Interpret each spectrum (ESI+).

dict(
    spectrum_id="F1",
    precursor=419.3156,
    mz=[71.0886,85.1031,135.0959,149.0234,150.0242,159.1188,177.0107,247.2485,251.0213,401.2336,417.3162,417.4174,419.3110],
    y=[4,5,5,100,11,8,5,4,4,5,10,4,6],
    label=["","C6H13+","","C8H5O3+","","","","","","","","","C26H43O4+ (precursor)"]
)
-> Tentatively Diisononyl phthalate, CC(C)CCCCCCOC(=O)c1ccccc1C(=O)OCCCCCCC(C)C or a related isomer (C26H42O4, [M+H]+). This scan alone may not settle the call. Estimated probability 0.52. Eluted at 440 s.
Candidates for C26H42O4 [M+H]+, with the chance of each: Diisononyl phthalate, CC(C)CCCCCCOC(=O)c1ccccc1C(=O)OCCCCCCC(C)C: 0.08; Octyl decyl phthalate, CCCCCCCCCCOC(=O)c1ccccc1C(=O)OCCCCCCCC: 0.04; 1-O-butyl 2-O-tetradecyl benzene-1,2-dicarboxylate, CCCCCCCCCCCCCCOC(=O)c1ccccc1C(=O)OCCCC: 0.03; not listed: 0.85

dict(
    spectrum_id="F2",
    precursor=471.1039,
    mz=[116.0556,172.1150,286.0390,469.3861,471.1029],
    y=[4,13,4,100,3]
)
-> Ion formula probably C26H16N4NaO4+. Another ion of the same compound would help confirm this. Some main peaks are unassigned, so the spectrum may be mixed. Eluted at 435 s.

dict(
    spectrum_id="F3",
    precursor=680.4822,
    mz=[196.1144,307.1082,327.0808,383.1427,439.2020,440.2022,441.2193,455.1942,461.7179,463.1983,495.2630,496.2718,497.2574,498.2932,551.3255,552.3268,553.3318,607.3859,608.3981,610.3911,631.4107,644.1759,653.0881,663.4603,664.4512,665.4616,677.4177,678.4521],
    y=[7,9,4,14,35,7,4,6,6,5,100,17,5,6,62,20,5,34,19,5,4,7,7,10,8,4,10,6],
    label=["","","","C22H24O4P+","C26H32O4P+","C25H31NO4P+","C26H34O4P+","","","","C30H40O4P+","","","","C34H48O4P+","","","C38H56O4P+","","","","","","C42H64O4P+","C41H63NO4P+","","",""]
)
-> [M+NH4]+ of C42H63O4P, probably Tris(2,4-di-tert-butylphenyl)phosphate, CC(C)(C)c1ccc(OP(=O)(Oc2ccc(C(C)(C)C)cc2C(C)(C)C)Oc2ccc(C(C)(C)C)cc2C(C)(C)C)c(C(C)(C)C)c1. Estimated probability 0.83. Eluted at 473 s.
Candidates for C42H63O4P [M+NH4]+, with the chance of each: Tris(2,4-di-tert-butylphenyl)phosphate, CC(C)(C)c1ccc(OP(=O)(Oc2ccc(C(C)(C)C)cc2C(C)(C)C)Oc2ccc(C(C)(C)C)cc2C(C)(C)C)c(C(C)(C)C)c1: 0.83; not listed: 0.17

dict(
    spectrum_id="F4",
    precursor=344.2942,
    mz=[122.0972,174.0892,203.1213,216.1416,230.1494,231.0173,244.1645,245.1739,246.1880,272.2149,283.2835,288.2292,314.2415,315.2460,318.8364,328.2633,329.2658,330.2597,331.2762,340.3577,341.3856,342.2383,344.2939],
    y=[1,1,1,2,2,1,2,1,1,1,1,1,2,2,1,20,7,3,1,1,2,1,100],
    label=["C8H12N+","C11H12NO+","","","","","","","C16H24NO+","","","C19H30NO+","","","","C22H34NO+","","","","","","","C23H38NO+ (precursor)"]
)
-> Ion formula probably C23H38NO+. This scan alone may not settle the call. Estimated probability 0.69. Eluted at 442 s.

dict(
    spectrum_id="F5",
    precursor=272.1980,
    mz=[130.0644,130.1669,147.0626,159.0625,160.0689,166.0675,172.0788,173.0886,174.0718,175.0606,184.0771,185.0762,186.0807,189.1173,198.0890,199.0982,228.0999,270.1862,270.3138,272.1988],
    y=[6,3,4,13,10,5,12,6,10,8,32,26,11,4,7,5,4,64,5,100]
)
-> Likely magnesium adduct ion: MgC13H27N3Na+. This scan alone may not settle the call. Estimated probability 0.70. Eluted at 438 s.

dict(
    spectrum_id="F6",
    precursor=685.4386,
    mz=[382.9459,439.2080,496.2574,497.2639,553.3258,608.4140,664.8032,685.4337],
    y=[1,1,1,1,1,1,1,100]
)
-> Ion formula probably C42H63NaO4P+. Another ion of the same compound would help confirm this. Eluted at 470 s.

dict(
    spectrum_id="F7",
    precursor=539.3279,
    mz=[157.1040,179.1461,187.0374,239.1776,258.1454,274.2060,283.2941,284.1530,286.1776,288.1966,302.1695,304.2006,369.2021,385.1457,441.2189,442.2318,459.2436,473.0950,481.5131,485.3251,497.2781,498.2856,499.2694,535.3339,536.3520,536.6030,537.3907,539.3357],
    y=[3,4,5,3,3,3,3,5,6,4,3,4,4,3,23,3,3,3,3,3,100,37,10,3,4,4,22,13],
    label=["","","","","","","","","","","","","","","C24H35NaO4P+","","","","","","C28H43NaO4P+","","","","","","",""]
)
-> Ion formula probably C31H49NaO4P+. Another ion of the same compound would help confirm this. Estimated probability 0.68. Eluted at 446 s.

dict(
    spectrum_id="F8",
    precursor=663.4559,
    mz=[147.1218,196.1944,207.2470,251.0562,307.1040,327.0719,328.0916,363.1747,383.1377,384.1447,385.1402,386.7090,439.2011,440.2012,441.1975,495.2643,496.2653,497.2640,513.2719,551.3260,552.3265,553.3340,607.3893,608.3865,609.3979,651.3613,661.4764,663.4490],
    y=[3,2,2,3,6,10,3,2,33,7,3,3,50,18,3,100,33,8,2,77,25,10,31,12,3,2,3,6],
    label=["","","","","","","","","C22H24O4P+","","","","C26H32O4P+","","","C30H40O4P+","","","","C34H48O4P+","","","C38H56O4P+","","","","","C42H64O4P+ (precursor)"]
)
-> [M+H]+ of C42H63O4P, probably Tris(2,4-di-tert-butylphenyl)phosphate, CC(C)(C)c1ccc(OP(=O)(Oc2ccc(C(C)(C)C)cc2C(C)(C)C)Oc2ccc(C(C)(C)C)cc2C(C)(C)C)c(C(C)(C)C)c1. Estimated probability 0.84. Eluted at 464 s.
Candidates for C42H63O4P [M+H]+, with the chance of each: Tris(2,4-di-tert-butylphenyl)phosphate, CC(C)(C)c1ccc(OP(=O)(Oc2ccc(C(C)(C)C)cc2C(C)(C)C)Oc2ccc(C(C)(C)C)cc2C(C)(C)C)c(C(C)(C)C)c1: 0.84; not listed: 0.16

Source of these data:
Source: Pseudomonas aeruginosa
Mass spectrometer: microTOF LC
Study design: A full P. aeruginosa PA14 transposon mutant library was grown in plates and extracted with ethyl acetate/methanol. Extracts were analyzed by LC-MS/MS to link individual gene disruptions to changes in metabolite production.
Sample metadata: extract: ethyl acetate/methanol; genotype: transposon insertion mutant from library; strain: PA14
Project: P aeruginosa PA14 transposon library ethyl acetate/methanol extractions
